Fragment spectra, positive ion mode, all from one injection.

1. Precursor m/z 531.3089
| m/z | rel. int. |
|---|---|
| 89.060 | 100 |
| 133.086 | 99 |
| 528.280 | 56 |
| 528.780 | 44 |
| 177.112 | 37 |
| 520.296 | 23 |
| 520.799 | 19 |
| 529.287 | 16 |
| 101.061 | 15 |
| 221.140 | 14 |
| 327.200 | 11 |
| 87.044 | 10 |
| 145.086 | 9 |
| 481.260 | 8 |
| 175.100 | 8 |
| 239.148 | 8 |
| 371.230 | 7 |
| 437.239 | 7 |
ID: Small ions: 145.086 C7H13O3+, 133.086 C6H13O3+, 89.060 C4H9O2+, 87.044 C4H7O2+. Often a marker: 133.086 (polyethylene glycol unit), 89.060 (polyethylene glycol unit); isomers are possible. RT = 3.2 min

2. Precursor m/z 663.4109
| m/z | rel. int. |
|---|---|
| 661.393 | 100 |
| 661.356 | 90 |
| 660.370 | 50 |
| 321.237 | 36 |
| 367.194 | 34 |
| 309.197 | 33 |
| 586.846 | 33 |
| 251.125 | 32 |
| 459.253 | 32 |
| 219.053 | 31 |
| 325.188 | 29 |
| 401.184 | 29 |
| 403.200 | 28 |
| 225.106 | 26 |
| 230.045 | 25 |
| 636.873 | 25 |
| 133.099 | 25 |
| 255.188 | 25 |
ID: Not annotated. RT = 4.4 min

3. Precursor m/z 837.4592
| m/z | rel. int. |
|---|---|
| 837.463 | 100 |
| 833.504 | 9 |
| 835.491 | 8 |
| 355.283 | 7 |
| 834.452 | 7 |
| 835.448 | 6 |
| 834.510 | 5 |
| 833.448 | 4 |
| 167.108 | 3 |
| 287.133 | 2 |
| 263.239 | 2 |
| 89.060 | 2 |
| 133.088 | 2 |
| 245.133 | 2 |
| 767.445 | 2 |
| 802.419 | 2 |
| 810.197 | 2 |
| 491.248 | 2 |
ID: Mass differences fit H2O + NH3 to 802.419. Small ions: 89.060 C4H9O2+. Often a marker: 89.060 (polyethylene glycol unit); isomers are possible. RT = 5.2 min

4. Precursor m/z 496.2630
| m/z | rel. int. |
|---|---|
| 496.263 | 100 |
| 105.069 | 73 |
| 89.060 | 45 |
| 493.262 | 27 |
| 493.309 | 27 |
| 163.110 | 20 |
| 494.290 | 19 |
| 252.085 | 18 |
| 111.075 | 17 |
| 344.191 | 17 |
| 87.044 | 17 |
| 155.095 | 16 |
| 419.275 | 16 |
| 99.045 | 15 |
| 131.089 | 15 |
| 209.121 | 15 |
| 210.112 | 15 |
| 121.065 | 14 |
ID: Small ions: 121.065 C8H9O+, 89.060 C4H9O2+, 87.044 C4H7O2+. Often a marker: 89.060 (polyethylene glycol unit); isomers are possible. RT = 5.2 min

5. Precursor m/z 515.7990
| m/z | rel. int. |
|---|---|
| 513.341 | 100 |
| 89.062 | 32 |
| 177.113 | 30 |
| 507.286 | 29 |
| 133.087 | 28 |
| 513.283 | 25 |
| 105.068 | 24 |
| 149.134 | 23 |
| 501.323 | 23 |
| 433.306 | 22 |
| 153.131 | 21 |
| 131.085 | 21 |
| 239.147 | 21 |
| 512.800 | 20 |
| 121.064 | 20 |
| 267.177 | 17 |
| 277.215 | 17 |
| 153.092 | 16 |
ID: Small ions: 131.085 C10H11+. RT = 5.2 min

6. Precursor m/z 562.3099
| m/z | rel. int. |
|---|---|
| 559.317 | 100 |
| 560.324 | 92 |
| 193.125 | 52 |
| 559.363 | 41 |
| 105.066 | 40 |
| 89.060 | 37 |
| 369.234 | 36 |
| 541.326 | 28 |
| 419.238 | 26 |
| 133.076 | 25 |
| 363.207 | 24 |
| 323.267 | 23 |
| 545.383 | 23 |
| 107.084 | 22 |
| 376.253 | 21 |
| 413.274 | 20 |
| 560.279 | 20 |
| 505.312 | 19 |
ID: Small ions: 133.076 C8H9N2+, 89.060 C4H9O2+. Often a marker: 89.060 (polyethylene glycol unit); isomers are possible. RT = 5.2 min

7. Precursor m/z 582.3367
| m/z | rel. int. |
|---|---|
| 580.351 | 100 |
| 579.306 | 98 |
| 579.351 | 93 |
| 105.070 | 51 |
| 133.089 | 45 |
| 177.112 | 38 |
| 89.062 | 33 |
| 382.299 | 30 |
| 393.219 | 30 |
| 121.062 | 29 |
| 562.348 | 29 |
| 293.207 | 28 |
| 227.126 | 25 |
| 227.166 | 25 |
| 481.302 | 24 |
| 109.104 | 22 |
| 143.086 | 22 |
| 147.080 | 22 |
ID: Small ions: 105.070 C8H9+. RT = 5.2 min

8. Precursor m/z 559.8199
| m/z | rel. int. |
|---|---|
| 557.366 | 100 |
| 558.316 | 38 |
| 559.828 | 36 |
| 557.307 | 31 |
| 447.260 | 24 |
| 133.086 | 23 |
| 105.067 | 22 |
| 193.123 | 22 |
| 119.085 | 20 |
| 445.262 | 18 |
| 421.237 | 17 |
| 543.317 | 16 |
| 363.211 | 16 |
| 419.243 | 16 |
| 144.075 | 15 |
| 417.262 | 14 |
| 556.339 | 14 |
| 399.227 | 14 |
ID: Small ions: 133.086 C6H13O3+, 119.085 C9H11+. Often a marker: 133.086 (polyethylene glycol unit); isomers are possible. RT = 5.2 min

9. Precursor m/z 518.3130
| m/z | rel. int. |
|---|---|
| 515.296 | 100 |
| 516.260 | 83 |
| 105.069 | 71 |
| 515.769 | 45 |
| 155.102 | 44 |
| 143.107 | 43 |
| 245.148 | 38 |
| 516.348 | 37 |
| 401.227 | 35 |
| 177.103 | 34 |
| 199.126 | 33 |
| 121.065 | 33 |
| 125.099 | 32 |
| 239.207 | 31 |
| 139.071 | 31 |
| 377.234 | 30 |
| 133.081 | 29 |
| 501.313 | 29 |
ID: Small ions: 143.107 C8H15O2+, 105.069 C8H9+. RT = 5.2 min

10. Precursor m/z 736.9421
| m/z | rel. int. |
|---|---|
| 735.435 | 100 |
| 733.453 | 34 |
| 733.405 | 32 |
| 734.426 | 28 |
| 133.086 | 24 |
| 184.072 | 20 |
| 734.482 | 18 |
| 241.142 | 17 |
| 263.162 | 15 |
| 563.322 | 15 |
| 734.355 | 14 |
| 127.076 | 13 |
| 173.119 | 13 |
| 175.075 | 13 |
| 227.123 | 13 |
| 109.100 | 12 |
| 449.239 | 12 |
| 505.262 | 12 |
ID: Small ions: 133.086 C6H13O3+, 109.100 C8H13+. Often a marker: 133.086 (polyethylene glycol unit); isomers are possible. RT = 5.6 min

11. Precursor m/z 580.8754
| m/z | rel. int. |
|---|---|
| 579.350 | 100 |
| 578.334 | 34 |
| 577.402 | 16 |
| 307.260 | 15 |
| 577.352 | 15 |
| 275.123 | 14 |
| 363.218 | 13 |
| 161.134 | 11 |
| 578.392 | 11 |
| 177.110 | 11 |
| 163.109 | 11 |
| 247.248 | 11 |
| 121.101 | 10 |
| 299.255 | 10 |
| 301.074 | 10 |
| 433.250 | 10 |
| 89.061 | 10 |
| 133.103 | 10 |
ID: Small ions: 121.101 C9H13+. RT = 5.6 min

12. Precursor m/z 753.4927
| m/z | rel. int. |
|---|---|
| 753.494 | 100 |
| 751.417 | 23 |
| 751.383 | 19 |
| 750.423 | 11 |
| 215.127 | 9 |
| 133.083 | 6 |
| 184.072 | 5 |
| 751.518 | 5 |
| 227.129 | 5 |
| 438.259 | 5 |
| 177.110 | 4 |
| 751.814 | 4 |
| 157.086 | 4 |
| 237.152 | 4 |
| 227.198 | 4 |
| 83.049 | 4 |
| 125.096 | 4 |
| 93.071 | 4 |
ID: Small ions: 157.086 C8H13O3+, 125.096 C8H13O+, 83.049 C5H7O+. RT = 5.7 min

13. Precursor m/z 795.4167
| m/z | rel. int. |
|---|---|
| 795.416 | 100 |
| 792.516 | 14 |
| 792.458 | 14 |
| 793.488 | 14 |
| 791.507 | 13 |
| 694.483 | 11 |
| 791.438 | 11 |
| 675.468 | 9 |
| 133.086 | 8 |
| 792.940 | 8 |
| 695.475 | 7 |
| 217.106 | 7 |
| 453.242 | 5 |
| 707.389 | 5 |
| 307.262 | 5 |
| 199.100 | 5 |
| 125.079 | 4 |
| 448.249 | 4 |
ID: Small ions: 133.086 C6H13O3+. Often a marker: 133.086 (polyethylene glycol unit); isomers are possible. RT = 5.9 min

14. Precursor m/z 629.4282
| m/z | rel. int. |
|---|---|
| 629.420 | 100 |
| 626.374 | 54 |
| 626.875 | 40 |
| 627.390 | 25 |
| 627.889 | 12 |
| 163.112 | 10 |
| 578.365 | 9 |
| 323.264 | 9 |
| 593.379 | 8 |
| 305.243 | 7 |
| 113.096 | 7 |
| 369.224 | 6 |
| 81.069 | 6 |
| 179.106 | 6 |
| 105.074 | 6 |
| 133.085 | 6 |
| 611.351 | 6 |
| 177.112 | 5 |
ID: Small ions: 113.096 C7H13O+. RT = 5.9 min

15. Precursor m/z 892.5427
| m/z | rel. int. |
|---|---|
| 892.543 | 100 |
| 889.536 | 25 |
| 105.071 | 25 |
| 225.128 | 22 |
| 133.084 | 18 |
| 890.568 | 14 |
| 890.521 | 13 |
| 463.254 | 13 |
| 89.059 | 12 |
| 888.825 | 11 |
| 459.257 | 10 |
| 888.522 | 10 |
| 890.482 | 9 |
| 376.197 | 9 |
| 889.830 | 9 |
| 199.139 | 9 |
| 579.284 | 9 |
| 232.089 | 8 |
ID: Tentative composition C48H78NO14+. RT = 6.0 min

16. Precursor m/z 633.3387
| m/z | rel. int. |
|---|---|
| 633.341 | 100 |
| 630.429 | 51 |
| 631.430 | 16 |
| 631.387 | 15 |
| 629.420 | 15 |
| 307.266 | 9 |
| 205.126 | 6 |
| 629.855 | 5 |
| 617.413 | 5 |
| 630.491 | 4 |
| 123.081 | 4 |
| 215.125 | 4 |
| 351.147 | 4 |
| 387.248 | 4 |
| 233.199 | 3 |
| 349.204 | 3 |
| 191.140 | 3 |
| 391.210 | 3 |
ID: Small ions: 123.081 C8H11O+. RT = 6.1 min

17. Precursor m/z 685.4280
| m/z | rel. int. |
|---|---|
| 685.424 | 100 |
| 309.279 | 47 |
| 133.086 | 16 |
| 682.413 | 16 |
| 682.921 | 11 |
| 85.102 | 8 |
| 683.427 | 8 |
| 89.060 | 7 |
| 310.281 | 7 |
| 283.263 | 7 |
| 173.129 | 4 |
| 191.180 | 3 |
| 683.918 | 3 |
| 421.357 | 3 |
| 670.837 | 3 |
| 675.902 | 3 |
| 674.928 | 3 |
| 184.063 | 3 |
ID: Small ions: 133.086 C6H13O3+, 85.102 C6H13+. Often a marker: 133.086 (polyethylene glycol unit); isomers are possible. RT = 7.0 min

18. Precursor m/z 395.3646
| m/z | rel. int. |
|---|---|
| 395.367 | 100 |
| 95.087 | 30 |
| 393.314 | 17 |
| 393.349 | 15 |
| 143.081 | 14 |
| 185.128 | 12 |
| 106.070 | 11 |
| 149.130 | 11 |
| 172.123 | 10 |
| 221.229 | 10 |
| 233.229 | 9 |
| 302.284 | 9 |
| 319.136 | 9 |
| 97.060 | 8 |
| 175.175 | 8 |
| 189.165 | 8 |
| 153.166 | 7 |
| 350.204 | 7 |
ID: Small ions: 143.081 C6H11N2O2+. RT = 7.7 min

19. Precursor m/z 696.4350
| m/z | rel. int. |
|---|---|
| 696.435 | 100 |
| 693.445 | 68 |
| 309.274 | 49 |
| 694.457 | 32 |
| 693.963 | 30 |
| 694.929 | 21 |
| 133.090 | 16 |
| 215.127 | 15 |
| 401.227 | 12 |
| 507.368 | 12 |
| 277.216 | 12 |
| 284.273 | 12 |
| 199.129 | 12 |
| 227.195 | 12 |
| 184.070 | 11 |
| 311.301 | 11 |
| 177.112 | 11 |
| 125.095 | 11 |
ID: Not annotated. RT = 7.7 min

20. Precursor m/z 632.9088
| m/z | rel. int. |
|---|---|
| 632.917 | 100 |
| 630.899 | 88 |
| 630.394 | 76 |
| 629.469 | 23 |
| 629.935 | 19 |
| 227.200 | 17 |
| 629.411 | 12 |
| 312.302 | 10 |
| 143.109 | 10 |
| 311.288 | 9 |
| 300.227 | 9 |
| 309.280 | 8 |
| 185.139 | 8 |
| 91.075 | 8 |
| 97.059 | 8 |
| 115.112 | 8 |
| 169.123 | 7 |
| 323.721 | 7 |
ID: Small ions: 115.112 C7H15O+, 91.075 C4H11O2+. RT = 8.4 min

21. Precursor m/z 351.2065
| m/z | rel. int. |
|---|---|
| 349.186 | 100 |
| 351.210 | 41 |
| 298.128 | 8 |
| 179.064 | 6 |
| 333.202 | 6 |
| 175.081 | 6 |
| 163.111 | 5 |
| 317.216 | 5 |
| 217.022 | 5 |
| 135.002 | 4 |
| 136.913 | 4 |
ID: Tentative composition C22H27N2O2+. A better scan would help confirm this. Much of the strong signal is not assigned to this ion. RT = 10.3 min
